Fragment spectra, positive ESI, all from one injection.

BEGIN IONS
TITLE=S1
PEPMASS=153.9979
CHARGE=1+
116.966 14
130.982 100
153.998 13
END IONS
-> Reads as inorganic or metal-containing ion. Eluted at 58 s.

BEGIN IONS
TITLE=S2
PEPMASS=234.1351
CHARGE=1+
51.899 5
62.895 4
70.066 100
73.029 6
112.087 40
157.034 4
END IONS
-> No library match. Formula: undetermined. Low-mass fragments fit 112.087 C5H10N3+, 73.029 C3H5O2+. Eluted at 59 s.

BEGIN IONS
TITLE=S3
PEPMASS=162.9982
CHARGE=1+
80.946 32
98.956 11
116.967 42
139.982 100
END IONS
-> Reads as inorganic or metal-containing ion. Eluted at 60 s.

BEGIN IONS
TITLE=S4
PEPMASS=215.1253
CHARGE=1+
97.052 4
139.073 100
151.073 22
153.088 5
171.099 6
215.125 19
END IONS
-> [M+H]+ of C7H14N6O2; a weak lead is 2-N,4-N-bis(methoxymethyl)-1,3,5-triazine-2,4,6-triamine, COCNc1nc(N)nc(NCOC)n1 or something close to it. Eluted at 60 s.
Candidates for C7H14N6O2 [M+H]+, with the chance of each: 2-N,2-N-bis(methoxymethyl)-1,3,5-triazine-2,4,6-triamine, COCN(COC)c1nc(N)nc(N)n1 (30%); 2-N,4-N-bis(methoxymethyl)-1,3,5-triazine-2,4,6-triamine, COCNc1nc(N)nc(NCOC)n1 (30%); not listed (40%)

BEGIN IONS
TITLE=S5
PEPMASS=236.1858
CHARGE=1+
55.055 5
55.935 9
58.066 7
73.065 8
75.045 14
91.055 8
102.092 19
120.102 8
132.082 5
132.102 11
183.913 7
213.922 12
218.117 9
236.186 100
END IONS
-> Tentative composition C11H26NO4+. Eluted at 61 s.
Peak formulas, by exact mass: m/z 55.055 C4H7+; m/z 58.066 C3H8N+; m/z 73.065 C4H9O+; m/z 75.045 C3H7O2+; m/z 91.055 C7H7+; m/z 102.092 C5H12NO+; m/z 120.102 C5H14NO2+; m/z 132.102 C6H14NO2+; m/z 236.186 precursor

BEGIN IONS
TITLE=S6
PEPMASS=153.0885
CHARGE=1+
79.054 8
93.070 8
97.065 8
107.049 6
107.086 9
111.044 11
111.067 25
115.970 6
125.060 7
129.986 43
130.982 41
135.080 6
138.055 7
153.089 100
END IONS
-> Tentative composition C5H9N6+. The call may need more than this one scan. Eluted at 62 s.

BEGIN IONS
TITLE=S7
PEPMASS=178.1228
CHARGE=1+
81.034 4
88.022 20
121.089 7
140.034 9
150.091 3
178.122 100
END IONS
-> Composition C11H16NO+; not identified further. A better scan would help confirm this. Eluted at 73 s.

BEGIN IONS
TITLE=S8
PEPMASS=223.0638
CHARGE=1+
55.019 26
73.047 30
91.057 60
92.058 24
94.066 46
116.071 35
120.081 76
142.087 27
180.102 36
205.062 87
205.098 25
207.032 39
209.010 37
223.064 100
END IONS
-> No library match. Formula: undetermined. Low-mass fragments fit 120.081 C8H10N+, 94.066 C6H8N+. Commonly read as 120.081 (phenylalanine immonium), though other structures fit. Eluted at 74 s.

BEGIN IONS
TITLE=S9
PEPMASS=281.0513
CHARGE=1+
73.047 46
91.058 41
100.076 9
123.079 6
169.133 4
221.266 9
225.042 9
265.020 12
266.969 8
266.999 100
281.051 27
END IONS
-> Reads as siloxane background ion. Eluted at 76 s.

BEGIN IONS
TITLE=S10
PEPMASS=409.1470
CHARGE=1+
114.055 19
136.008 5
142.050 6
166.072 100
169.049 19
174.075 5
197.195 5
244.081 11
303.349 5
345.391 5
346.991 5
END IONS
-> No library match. Formula: undetermined. Low-mass fragments fit 166.072 C6H8N5O+, 142.050 C6H8NO3+, 114.055 C5H8NO2+. Eluted at 77 s.

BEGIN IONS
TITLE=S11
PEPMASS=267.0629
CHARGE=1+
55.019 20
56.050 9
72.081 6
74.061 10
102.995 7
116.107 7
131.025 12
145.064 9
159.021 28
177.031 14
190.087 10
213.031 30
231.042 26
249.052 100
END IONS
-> [M+H]+ of C9H15O7P; best candidate, uncertain: 3-[bis(2-carboxyethyl)phosphoryl]propanoic acid, O=C(O)CCP(=O)(CCC(=O)O)CCC(=O)O. Class: Carboxylic acids and derivatives. Eluted at 78 s.
Candidates for C9H15O7P [M+H]+, with the chance of each: 3-[bis(2-carboxyethyl)phosphoryl]propanoic acid, O=C(O)CCP(=O)(CCC(=O)O)CCC(=O)O (53%); not listed (47%)
Peak formulas, by exact mass: m/z 55.019 C3H3O+; m/z 159.021 C6H8O3P+; m/z 177.031 C6H10O4P+ (C3H6O3 lost); m/z 213.031 C9H10O4P+ (3 H2O lost); m/z 231.042 C9H12O5P+ (2 H2O lost); m/z 249.052 C9H14O6P+ (H2O lost)

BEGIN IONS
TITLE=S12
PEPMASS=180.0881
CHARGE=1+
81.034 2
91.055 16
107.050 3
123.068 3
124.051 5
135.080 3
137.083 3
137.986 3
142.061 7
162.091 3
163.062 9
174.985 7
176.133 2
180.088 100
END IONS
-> C7H10N5O+; most likely C7H9N5O as [M+H]+. No structure assigned. Eluted at 80 s.

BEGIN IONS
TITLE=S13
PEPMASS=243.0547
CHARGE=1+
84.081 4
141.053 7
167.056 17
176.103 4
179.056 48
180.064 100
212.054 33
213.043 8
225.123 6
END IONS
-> Tentative composition C8H11N4O3S+. Eluted at 83 s.
Peak formulas, by exact mass: m/z 84.081 C5H10N+; m/z 167.056 C6H7N4O2+ (C2H4OS lost); m/z 179.056 C7H7N4O2+ (CH4OS lost); m/z 180.064 C7H8N4O2+•

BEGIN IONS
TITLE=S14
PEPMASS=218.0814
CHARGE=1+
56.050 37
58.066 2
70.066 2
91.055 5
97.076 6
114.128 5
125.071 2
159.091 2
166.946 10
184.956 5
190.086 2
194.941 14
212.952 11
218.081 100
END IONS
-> Tentative composition C12H12NO3+. Another ion of the same compound would help confirm this. Eluted at 86 s.

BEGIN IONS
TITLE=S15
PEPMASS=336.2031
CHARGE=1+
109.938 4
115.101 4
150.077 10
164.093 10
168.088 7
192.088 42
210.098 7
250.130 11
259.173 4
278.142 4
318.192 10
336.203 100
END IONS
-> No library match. Candidate ion formulas, none certain: C16H26N5O3+ 0.89. Top candidate: [M+H]+ of C16H25N5O3. Assuming C16H26N5O3+: fragments: 318.192 C16H24N5O2+, 250.130 C11H16N5O2+, 210.098 C8H12N5O2+, 192.088 C8H10N5O+, 168.088 C6H10N5O+, 164.093 C7H10N5+, 150.077 C6H8N5+. Precursor loses H2O to 318.192. Eluted at 86 s.

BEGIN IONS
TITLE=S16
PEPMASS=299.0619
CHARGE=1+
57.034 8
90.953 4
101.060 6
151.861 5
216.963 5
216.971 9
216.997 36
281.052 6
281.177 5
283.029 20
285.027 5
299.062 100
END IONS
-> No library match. Formula: undetermined. Precursor loses H2O to 281.052. Eluted at 86 s.

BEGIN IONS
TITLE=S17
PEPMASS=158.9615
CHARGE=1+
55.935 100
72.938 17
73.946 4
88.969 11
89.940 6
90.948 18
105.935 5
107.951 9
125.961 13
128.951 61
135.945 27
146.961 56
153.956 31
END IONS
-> Reads as inorganic or metal-containing ion. Eluted at 87 s.

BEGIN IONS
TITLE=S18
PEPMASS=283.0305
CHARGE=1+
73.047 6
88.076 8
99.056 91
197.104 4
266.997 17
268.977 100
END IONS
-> Reads as inorganic or metal-containing ion. A better scan would help confirm this. Eluted at 87 s.

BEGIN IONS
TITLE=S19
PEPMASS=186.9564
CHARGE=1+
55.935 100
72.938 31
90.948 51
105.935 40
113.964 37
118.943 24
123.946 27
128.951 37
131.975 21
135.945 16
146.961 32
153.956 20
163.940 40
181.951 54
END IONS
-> Reads as inorganic or metal-containing ion. Eluted at 88 s.

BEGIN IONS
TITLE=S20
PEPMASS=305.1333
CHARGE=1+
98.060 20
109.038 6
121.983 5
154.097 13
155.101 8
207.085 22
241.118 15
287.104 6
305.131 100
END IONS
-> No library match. Formula: undetermined. Precursor loses CH2O2 + H2O to 241.118. Low-mass fragments fit 98.060 C5H8NO+. Eluted at 89 s.

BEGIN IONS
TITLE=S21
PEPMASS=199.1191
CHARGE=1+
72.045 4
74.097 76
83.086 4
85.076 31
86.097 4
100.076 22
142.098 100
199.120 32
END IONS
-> [M+H]+ of C8H14N4O2; best candidate, uncertain: Mebicar, CN1C(=O)N(C)C2C1N(C)C(=O)N2C. Class: Azolidines. Eluted at 89 s.
Candidates for C8H14N4O2 [M+H]+, with the chance of each: Mebicar, CN1C(=O)N(C)C2C1N(C)C(=O)N2C (69%); not listed (31%)
Peak formulas, by exact mass: m/z 72.045 C3H6NO+; m/z 74.097 C4H12N+; m/z 83.086 C6H11+; m/z 85.076 C4H9N2+; m/z 86.097 C5H12N+; m/z 100.076 C5H10NO+ (C3H5N3O lost); m/z 142.098 C6H12N3O+ (C2H3NO lost); m/z 199.120 precursor

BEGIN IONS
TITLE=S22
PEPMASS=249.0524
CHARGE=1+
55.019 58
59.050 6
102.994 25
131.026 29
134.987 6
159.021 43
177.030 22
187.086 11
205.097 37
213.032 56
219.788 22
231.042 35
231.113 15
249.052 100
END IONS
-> Tentative composition C9H14O6P+. Eluted at 90 s.
Candidates for C9H15O7P [M+H-H2O]+, with the chance of each: 3-[bis(2-carboxyethyl)phosphoryl]propanoic acid, O=C(O)CCP(=O)(CCC(=O)O)CCC(=O)O (30%); not listed (70%)
Peak formulas, by exact mass: m/z 55.019 C3H3O+; m/z 59.050 C3H7O+; m/z 159.021 C6H8O3P+ (C3H6O3 lost); m/z 213.032 C9H10O4P+ (2 H2O lost); m/z 231.042 C9H12O5P+ (H2O lost); m/z 249.052 precursor

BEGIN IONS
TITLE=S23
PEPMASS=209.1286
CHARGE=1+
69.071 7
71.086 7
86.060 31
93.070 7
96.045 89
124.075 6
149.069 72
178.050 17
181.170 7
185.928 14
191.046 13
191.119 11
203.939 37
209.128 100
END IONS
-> Tentative composition C11H17N2O2+. Another ion of the same compound would help confirm this. Eluted at 90 s.

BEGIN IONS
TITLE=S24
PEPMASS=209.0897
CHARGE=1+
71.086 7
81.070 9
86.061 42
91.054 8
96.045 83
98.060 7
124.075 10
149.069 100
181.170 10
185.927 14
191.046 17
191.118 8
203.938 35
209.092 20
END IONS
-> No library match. Formula: undetermined. Precursor loses C2H4O2 to 149.069. Low-mass fragments fit 98.060 C5H8NO+, 96.045 C5H6NO+, 86.061 C4H8NO+, 81.070 C6H9+. Eluted at 92 s.

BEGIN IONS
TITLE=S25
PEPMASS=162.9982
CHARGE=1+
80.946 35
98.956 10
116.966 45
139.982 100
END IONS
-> Reads as inorganic or metal-containing ion. Eluted at 93 s.

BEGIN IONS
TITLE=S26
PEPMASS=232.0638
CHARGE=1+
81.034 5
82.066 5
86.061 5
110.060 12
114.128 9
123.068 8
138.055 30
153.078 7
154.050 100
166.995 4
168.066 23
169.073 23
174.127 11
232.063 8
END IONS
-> C9H14NO4S+; most likely C9H13NO4S as [M+H]+. No structure assigned. The call may need more than this one scan. Eluted at 94 s.
Candidates for C9H13NO4S [M+H]+, with the chance of each: 3,4-dimethoxy-2-(methylsulfonylmethyl)pyridine, COc1ccnc(CS(C)(=O)=O)c1OC (40%); not listed (60%)
Peak formulas, by exact mass: m/z 81.034 C5H5O+; m/z 82.066 C5H8N+; m/z 86.061 C4H8NO+; m/z 110.060 C6H8NO+; m/z 138.055 C7H8NO2+ (C2H6O2S lost); m/z 154.050 C7H8NO3+ (C2H6OS lost); m/z 168.066 C8H10NO3+ (CH4OS lost); m/z 169.073 C8H11NO3+•; m/z 232.063 precursor

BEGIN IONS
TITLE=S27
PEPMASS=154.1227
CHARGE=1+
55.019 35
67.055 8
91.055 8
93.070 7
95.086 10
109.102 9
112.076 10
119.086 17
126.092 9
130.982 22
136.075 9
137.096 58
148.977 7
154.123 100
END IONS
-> [M+H-H2O]+ of C9H17NO2, probably gabapentin, NCC1(CC(=O)O)CCCCC1. A better scan would help confirm this. Eluted at 94 s.
Candidates for C9H17NO2 [M+H-H2O]+, with the chance of each: gabapentin, NCC1(CC(=O)O)CCCCC1 (74%); not listed (26%)
Peak formulas, by exact mass: m/z 55.019 C3H3O+ (C6H13N lost); m/z 67.055 C5H7+ (C4H9NO lost); m/z 91.055 C7H7+ (C2H9NO lost); m/z 93.070 C7H9+ (C2H7NO lost); m/z 95.086 C7H11+ (C2H5NO lost); m/z 109.102 C8H13+ (CH3NO lost); m/z 112.076 C6H10NO+ (C3H6 lost); m/z 119.086 C9H11+ (H2O + NH3 lost); m/z 126.092 C7H12NO+ (C2H4 lost); m/z 137.096 C9H13O+ (NH3 lost); m/z 154.123 precursor

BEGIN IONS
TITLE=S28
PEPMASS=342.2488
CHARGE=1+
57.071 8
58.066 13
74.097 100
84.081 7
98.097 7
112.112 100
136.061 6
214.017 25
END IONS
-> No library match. Formula: undetermined. Low-mass fragments fit 112.112 C7H14N+, 98.097 C6H12N+, 84.081 C5H10N+. Eluted at 95 s.

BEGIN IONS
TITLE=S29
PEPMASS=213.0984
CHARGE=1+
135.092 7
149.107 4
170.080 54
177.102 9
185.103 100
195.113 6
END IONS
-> [M+H]+ of C8H12N4O3, probably CN(C=O)c1c(N)n(C)c(=O)n(C)c1=O. Class: Diazines. Eluted at 95 s.
Candidates for C8H12N4O3 [M+H]+, with the chance of each: CN(C=O)c1c(N)n(C)c(=O)n(C)c1=O (71%); not listed (29%)
Peak formulas, by exact mass: m/z 170.080 C6H10N4O2+•; m/z 185.103 C7H13N4O2+ (CO lost)

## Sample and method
Source given for the study: environmental samples
MS platform: Q Exactive HF
Preparation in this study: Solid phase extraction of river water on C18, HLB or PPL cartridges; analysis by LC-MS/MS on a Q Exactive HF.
Sample: material: river water dissolved organic matter; extract: PPL solid phase extraction
Study: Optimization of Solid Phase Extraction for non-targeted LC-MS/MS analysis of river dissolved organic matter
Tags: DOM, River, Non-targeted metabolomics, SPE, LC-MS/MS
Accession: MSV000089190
